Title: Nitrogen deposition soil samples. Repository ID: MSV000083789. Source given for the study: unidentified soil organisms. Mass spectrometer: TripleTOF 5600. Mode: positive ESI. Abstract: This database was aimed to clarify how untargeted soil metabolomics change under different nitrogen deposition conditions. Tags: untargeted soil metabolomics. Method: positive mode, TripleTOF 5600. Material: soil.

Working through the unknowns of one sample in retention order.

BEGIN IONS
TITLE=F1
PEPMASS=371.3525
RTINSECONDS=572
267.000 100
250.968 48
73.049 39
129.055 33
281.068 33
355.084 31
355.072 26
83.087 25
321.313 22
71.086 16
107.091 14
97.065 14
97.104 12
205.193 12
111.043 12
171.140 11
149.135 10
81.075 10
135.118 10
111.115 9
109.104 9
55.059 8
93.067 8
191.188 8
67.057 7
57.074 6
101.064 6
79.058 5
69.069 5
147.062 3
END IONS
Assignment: Ion formula probably C23H47O3+. This scan alone may not settle the call. Some main peaks are unassigned, so the spectrum may be mixed.

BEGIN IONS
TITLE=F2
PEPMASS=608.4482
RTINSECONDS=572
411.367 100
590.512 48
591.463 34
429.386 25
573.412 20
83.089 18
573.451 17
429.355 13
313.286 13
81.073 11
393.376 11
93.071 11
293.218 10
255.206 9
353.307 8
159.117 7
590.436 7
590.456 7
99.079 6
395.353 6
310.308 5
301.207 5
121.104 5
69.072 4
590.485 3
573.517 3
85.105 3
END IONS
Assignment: Ion formula probably C35H62NO7+. This scan alone may not settle the call.

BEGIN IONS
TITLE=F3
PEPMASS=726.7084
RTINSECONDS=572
645.632 100 C42H81N2O2+
681.659 47 C42H85N2O4+
381.385 38 C24H49N2O+
663.647 29 C42H83N2O3+
681.626 27
364.361 17 C24H46NO+
691.523 14
693.600 13
690.580 13
708.620 10
691.600 10
709.543 9
645.685 6
681.696 6
708.650 5
709.516 5
649.570 5
100.112 4 C6H14N+
663.599 4
529.396 3
663.618 3
380.288 3
708.560 3
708.590 3
655.483 3
133.103 2
231.173 2
END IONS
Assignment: Ion formula probably C44H92N3O4+. This ion alone may not settle the call.
